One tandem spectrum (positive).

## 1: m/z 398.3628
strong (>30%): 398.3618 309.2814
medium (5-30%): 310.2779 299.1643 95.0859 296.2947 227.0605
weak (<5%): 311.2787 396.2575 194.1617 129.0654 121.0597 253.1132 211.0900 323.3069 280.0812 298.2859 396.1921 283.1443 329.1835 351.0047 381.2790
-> The ion is C24H48NO3+. A better scan would help confirm this. Retention 374 s.

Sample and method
Organism or sample type: Homo sapiens
Acquired on: maXis
Preparation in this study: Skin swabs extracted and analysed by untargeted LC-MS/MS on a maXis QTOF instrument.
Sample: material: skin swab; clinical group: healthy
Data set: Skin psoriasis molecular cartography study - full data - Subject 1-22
